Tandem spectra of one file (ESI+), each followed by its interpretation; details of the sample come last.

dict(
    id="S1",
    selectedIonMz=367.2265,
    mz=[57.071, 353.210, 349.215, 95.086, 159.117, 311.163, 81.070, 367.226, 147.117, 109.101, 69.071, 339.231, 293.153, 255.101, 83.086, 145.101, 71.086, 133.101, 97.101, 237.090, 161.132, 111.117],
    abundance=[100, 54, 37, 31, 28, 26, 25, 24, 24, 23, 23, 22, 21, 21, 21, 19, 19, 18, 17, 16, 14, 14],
    ion=["C4H9+", "", "", "C7H11+", "C12H15+", "", "C6H9+", "precursor", "C11H15+", "C8H13+", "C5H9+", "C23H31O2+", "", "", "C6H11+", "C11H13+", "C5H11+", "C10H13+", "C7H13+", "", "C12H17+", "C8H15+"]
)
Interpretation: Ion C24H31O3+, likely [M+H]+ of C24H30O3; structure open. (p = 0.84) The spectrum may be mixed. Retention 20.0 min. Energy setting: 30.

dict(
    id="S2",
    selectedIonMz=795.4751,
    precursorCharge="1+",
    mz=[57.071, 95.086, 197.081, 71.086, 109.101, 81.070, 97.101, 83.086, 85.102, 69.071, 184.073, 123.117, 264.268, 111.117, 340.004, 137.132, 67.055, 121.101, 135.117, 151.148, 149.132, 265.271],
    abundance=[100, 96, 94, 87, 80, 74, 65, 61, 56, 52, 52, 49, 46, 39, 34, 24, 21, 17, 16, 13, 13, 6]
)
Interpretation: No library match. No formula scored well. Small ions: 151.148 C11H19+, 149.132 C11H17+, 137.132 C10H17+, 135.117 C10H15+, 121.101 C9H13+, 111.117 C8H15+, 109.101 C8H13+, 97.101 C7H13+, 95.086 C7H11+, 85.102 C6H13+, 83.086 C6H11+, 81.070 C6H9+, 71.086 C5H11+, 69.071 C5H9+, 67.055 C5H7+. Retention 20.0 min. Energy setting: 30.

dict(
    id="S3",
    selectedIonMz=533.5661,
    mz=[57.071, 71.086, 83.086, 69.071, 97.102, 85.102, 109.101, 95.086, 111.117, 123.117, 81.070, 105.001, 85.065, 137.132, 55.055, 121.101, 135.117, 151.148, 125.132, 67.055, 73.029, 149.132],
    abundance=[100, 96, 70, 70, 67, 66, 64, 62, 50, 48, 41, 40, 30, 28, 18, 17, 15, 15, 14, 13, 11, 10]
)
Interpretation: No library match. No formula scored well. Small ions: 151.148 C11H19+, 149.132 C11H17+, 137.132 C10H17+, 135.117 C10H15+, 125.132 C9H17+, 121.101 C9H13+, 111.117 C8H15+, 109.101 C8H13+, 97.102 C7H13+, 95.086 C7H11+, 85.102 C6H13+, 85.065 C5H9O+, 83.086 C6H11+, 81.070 C6H9+, 73.029 C3H5O2+, 71.086 C5H11+, 69.071 C5H9+, 67.055 C5H7+. Retention 20.0 min. Energy setting: 30.

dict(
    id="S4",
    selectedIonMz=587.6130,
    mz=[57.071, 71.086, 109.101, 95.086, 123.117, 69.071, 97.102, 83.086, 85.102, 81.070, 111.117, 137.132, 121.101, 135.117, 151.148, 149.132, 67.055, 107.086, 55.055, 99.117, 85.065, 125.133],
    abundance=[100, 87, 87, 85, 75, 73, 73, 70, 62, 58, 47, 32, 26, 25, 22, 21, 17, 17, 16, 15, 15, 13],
    ion=["C4H9+", "C5H11+", "C8H13+", "C7H11+", "", "C5H9+", "C7H13+", "C6H11+", "C6H13+", "C6H9+", "C8H15+", "C10H17+", "C9H13+", "C10H15+", "C11H19+", "C11H17+", "C5H7+", "C8H11+", "C4H7+", "C7H15+", "C5H9O+", "C9H17+"]
)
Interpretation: Probably FA 41:1, C41H80O2, as [M+H-H2O]+. (p = 0.75). Retention 20.0 min. Energy setting: 30.

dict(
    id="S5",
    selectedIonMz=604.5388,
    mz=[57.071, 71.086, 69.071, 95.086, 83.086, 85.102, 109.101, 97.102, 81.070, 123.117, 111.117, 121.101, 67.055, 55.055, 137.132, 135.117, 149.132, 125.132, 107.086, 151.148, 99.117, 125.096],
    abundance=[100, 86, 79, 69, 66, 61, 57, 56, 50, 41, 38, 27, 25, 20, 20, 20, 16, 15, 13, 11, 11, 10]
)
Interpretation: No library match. No formula scored well. Small ions: 151.148 C11H19+, 149.132 C11H17+, 137.132 C10H17+, 135.117 C10H15+, 125.132 C9H17+, 125.096 C8H13O+, 121.101 C9H13+, 111.117 C8H15+, 109.101 C8H13+, 107.086 C8H11+, 99.117 C7H15+, 97.102 C7H13+, 95.086 C7H11+, 85.102 C6H13+, 83.086 C6H11+, 81.070 C6H9+, 71.086 C5H11+, 69.071 C5H9+, 67.055 C5H7+. The spectrum may be mixed. Retention 20.0 min. Energy setting: 30.

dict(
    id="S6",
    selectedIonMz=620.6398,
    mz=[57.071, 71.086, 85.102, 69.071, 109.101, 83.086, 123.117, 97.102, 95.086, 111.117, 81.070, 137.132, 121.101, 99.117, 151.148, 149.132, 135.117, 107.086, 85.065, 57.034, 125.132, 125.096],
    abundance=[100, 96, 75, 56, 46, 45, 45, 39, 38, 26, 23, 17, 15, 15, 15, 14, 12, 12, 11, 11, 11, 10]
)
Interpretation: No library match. No formula scored well. Small ions: 151.148 C11H19+, 149.132 C11H17+, 137.132 C10H17+, 135.117 C10H15+, 125.132 C9H17+, 125.096 C8H13O+, 121.101 C9H13+, 111.117 C8H15+, 109.101 C8H13+, 107.086 C8H11+, 99.117 C7H15+, 97.102 C7H13+, 95.086 C7H11+, 85.102 C6H13+, 85.065 C5H9O+, 83.086 C6H11+, 81.070 C6H9+, 71.086 C5H11+, 69.071 C5H9+. Retention 20.0 min. Energy setting: 30.

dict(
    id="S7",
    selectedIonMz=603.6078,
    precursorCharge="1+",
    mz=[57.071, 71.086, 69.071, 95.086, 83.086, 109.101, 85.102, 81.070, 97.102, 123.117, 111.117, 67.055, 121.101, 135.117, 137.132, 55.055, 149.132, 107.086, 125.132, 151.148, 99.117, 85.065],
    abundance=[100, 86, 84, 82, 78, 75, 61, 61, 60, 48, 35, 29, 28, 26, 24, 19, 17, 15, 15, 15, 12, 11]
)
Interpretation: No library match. No formula scored well. Small ions: 151.148 C11H19+, 149.132 C11H17+, 137.132 C10H17+, 135.117 C10H15+, 125.132 C9H17+, 121.101 C9H13+, 111.117 C8H15+, 109.101 C8H13+, 107.086 C8H11+, 99.117 C7H15+, 97.102 C7H13+, 95.086 C7H11+, 85.102 C6H13+, 85.065 C5H9O+, 83.086 C6H11+, 81.070 C6H9+, 71.086 C5H11+, 69.071 C5H9+, 67.055 C5H7+. The spectrum may be mixed. Retention 20.0 min. Energy setting: 30.

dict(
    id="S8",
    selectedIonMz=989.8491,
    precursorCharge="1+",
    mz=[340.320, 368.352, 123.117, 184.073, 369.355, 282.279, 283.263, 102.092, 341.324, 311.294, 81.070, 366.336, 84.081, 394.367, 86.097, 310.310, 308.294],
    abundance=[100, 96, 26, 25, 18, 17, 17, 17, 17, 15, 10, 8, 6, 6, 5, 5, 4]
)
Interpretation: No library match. No formula scored well. Small ions: 102.092 C5H12NO+, 86.097 C5H12N+, 84.081 C5H10N+, 81.070 C6H9+. Retention 20.0 min. Energy setting: 30.

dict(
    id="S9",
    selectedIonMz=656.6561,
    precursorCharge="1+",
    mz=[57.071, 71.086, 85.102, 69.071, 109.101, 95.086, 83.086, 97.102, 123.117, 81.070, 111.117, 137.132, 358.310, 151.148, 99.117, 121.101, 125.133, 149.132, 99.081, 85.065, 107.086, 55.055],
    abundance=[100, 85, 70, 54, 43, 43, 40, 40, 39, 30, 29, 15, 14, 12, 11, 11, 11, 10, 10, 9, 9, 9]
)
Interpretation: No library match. No formula scored well. Small ions: 151.148 C11H19+, 149.132 C11H17+, 137.132 C10H17+, 125.133 C9H17+, 121.101 C9H13+, 111.117 C8H15+, 109.101 C8H13+, 107.086 C8H11+, 99.117 C7H15+, 99.081 C6H11O+, 97.102 C7H13+, 95.086 C7H11+, 85.102 C6H13+, 85.065 C5H9O+, 83.086 C6H11+, 81.070 C6H9+, 71.086 C5H11+, 69.071 C5H9+. Retention 20.0 min. Energy setting: 30.

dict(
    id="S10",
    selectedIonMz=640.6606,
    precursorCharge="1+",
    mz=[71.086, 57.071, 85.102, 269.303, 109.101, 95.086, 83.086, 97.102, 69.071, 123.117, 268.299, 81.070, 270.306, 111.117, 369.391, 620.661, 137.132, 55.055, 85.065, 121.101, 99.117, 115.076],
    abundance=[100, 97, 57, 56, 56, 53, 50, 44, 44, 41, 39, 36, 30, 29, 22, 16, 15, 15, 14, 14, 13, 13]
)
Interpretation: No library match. No formula scored well. Small ions: 137.132 C10H17+, 121.101 C9H13+, 115.076 C6H11O2+, 111.117 C8H15+, 109.101 C8H13+, 99.117 C7H15+, 97.102 C7H13+, 95.086 C7H11+, 85.102 C6H13+, 85.065 C5H9O+, 83.086 C6H11+, 81.070 C6H9+, 71.086 C5H11+, 69.071 C5H9+. Retention 20.1 min. Energy setting: 30.

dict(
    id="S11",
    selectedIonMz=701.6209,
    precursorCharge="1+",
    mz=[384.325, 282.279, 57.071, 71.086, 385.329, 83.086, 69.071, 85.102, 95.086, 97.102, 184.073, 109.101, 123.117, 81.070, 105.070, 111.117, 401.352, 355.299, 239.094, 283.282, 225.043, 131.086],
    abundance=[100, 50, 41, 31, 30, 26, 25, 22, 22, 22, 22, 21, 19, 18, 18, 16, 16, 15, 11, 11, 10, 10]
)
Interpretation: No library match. No formula scored well. Small ions: 131.086 C10H11+, 111.117 C8H15+, 109.101 C8H13+, 105.070 C8H9+, 97.102 C7H13+, 95.086 C7H11+, 85.102 C6H13+, 83.086 C6H11+, 81.070 C6H9+, 71.086 C5H11+, 69.071 C5H9+. Retention 20.1 min. Energy setting: 30.

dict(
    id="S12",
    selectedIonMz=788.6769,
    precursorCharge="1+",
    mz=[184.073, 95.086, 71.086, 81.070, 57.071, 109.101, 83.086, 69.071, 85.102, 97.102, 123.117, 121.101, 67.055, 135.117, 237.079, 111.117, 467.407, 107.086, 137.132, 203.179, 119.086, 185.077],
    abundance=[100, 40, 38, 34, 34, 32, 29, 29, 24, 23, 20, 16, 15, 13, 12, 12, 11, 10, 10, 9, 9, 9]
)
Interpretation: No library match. No formula scored well. Small ions: 137.132 C10H17+, 135.117 C10H15+, 121.101 C9H13+, 119.086 C9H11+, 111.117 C8H15+, 109.101 C8H13+, 107.086 C8H11+, 97.102 C7H13+, 95.086 C7H11+, 85.102 C6H13+, 83.086 C6H11+, 81.070 C6H9+, 71.086 C5H11+, 69.071 C5H9+. Retention 20.1 min. Energy setting: 30.

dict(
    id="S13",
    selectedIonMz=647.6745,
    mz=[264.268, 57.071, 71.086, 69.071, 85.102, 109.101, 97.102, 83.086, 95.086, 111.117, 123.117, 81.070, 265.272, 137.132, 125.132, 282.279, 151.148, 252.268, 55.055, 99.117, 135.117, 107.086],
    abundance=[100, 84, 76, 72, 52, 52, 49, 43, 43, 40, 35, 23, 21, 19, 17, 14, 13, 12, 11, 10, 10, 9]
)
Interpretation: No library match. No formula scored well. Small ions: 151.148 C11H19+, 137.132 C10H17+, 135.117 C10H15+, 125.132 C9H17+, 111.117 C8H15+, 109.101 C8H13+, 107.086 C8H11+, 99.117 C7H15+, 97.102 C7H13+, 95.086 C7H11+, 85.102 C6H13+, 83.086 C6H11+, 81.070 C6H9+, 71.086 C5H11+, 69.071 C5H9+. Retention 20.1 min. Energy setting: 30.

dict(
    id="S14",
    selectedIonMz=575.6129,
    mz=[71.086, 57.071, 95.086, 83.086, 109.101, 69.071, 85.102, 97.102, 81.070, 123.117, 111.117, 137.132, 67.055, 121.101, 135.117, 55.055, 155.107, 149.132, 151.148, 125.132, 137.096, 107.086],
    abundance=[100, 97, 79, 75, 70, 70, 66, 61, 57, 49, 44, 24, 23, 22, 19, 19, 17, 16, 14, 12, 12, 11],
    ion=["C5H11+", "C4H9+", "C7H11+", "C6H11+", "C8H13+", "C5H9+", "C6H13+", "C7H13+", "C6H9+", "", "C8H15+", "C10H17+", "C5H7+", "C9H13+", "C10H15+", "C4H7+", "", "C11H17+", "C11H19+", "C9H17+", "", "C8H11+"]
)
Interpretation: Best ion formula, uncertain: C40H79O+. (p = 0.81) The spectrum may be mixed. Retention 20.1 min. Energy setting: 30.

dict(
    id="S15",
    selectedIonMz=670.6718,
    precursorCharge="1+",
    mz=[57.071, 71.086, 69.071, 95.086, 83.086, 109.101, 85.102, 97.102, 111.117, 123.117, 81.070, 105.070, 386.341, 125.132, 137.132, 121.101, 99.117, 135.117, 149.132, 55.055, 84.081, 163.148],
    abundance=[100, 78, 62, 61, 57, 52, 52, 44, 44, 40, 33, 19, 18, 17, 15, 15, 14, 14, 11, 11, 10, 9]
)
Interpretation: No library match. No formula scored well. Small ions: 163.148 C12H19+, 149.132 C11H17+, 137.132 C10H17+, 135.117 C10H15+, 125.132 C9H17+, 121.101 C9H13+, 111.117 C8H15+, 109.101 C8H13+, 105.070 C8H9+, 99.117 C7H15+, 97.102 C7H13+, 95.086 C7H11+, 85.102 C6H13+, 84.081 C5H10N+, 83.086 C6H11+, 81.070 C6H9+, 71.086 C5H11+, 69.071 C5H9+. Retention 20.1 min. Energy setting: 30.

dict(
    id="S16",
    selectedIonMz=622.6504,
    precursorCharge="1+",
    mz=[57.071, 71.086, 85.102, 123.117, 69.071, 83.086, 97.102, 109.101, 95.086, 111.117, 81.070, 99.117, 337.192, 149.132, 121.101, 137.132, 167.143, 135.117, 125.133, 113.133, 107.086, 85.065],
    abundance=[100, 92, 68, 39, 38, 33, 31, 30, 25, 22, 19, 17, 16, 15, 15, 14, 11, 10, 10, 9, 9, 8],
    ion=["C4H9+", "C5H11+", "C6H13+", "", "C5H9+", "C6H11+", "C7H13+", "C8H13+", "C7H11+", "C8H15+", "C6H9+", "C7H15+", "", "C11H17+", "C9H13+", "C10H17+", "C11H19O+", "C10H15+", "C9H17+", "C8H17+", "C8H11+", "C5H9O+"]
)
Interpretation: Best ion formula, uncertain: C41H84NO2+. (p = 0.51). Retention 20.1 min. Energy setting: 30.

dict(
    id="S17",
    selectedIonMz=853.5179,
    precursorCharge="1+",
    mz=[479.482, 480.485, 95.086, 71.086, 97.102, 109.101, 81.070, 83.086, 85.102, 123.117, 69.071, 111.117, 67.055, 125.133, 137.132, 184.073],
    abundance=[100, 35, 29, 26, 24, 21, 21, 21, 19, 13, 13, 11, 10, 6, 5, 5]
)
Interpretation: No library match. No formula scored well. Small ions: 137.132 C10H17+, 125.133 C9H17+, 111.117 C8H15+, 109.101 C8H13+, 97.102 C7H13+, 95.086 C7H11+, 85.102 C6H13+, 83.086 C6H11+, 81.070 C6H9+, 71.086 C5H11+, 69.071 C5H9+. Retention 20.1 min. Energy setting: 30.

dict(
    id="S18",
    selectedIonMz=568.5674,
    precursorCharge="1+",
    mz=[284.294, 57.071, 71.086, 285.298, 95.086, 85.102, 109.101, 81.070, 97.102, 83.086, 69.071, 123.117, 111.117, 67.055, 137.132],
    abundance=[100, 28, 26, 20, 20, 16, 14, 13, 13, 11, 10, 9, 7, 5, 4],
    ion=["C18H38NO+", "C4H9+", "C5H11+", "", "C7H11+", "C6H13+", "C8H13+", "C6H9+", "C7H13+", "C6H11+", "C5H9+", "", "C8H15+", "C5H7+", "C10H17+"]
)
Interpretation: Best ion formula, uncertain: C36H74NO3+. (p = 0.68). Retention 20.1 min. Energy setting: 30.

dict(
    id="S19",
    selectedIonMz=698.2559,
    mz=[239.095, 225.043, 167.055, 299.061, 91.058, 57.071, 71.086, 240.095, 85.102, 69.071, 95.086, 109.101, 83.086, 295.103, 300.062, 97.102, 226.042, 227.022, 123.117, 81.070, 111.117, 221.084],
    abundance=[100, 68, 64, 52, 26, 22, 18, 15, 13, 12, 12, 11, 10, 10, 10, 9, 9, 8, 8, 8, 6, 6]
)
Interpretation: Reads as siloxane background ion. (p = 0.95). Retention 20.1 min. Energy setting: 30.

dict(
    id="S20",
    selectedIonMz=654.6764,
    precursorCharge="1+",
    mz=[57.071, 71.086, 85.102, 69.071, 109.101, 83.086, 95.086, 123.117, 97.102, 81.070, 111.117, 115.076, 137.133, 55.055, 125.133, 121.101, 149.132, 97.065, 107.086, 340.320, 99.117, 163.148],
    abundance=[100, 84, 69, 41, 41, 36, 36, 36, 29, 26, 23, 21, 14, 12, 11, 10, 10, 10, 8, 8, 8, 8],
    ion=["C4H9+", "C5H11+", "C6H13+", "C5H9+", "C8H13+", "C6H11+", "C7H11+", "", "C7H13+", "C6H9+", "C8H15+", "C6H11O2+", "C10H17+", "C4H7+", "C9H17+", "C9H13+", "C11H17+", "C6H9O+", "C8H11+", "", "C7H15+", "C12H19+"]
)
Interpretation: Best ion formula, uncertain: C42H88NO3+. (p = 0.58). Retention 20.1 min. Energy setting: 30.
Candidates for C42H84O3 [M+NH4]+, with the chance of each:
  14% tetracosyl 12-hydroxyoctadecanoate, CCCCCCCCCCCCCCCCCCCCCCCCOC(=O)CCCCCCCCCCC(O)CCCCCC
  10% 12-hydroxyoctadecyl tetracosanoate, CCCCCCCCCCCCCCCCCCCCCCCC(=O)OCCCCCCCCCCCC(O)CCCCCC
  10% 30-hydroxytriacontyl dodecanoate, CCCCCCCCCCCC(=O)OCCCCCCCCCCCCCCCCCCCCCCCCCCCCCCO
  66% none of these

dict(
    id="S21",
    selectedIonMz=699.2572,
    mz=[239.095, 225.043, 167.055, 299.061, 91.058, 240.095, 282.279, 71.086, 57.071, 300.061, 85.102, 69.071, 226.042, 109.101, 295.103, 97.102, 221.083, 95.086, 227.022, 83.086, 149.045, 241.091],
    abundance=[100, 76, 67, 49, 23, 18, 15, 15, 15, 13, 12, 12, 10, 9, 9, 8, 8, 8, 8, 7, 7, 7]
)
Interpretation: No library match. No formula scored well. Small ions: 149.045 C5H9O5+, 109.101 C8H13+, 97.102 C7H13+, 95.086 C7H11+, 85.102 C6H13+, 83.086 C6H11+, 71.086 C5H11+, 69.071 C5H9+. The spectrum may be mixed. Retention 20.1 min. Energy setting: 30.

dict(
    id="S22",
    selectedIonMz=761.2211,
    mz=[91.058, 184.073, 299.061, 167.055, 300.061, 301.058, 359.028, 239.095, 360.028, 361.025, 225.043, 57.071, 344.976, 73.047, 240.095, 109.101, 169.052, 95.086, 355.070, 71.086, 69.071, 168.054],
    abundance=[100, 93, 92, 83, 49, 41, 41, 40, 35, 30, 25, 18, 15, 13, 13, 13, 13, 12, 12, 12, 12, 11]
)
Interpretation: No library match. No formula scored well. Small ions: 109.101 C8H13+, 95.086 C7H11+, 71.086 C5H11+, 69.071 C5H9+. Retention 20.1 min. Energy setting: 30.

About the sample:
Organism: Cricetulus griseus
Instrument: Thermo Q Exactive Orbitrap
Material: Golgi membrane from CHO cells
Extract: acidified chloroform/methanol (1:2)
This injection: Golgi membrane sample; chromatography: Reversed phase; ACQUITY BEH C8 column (2.1 × 100 mm, 1.7 µm)
Data set: Analysis of short chain phosphatidylcholine (PC) on the Golgi membrane
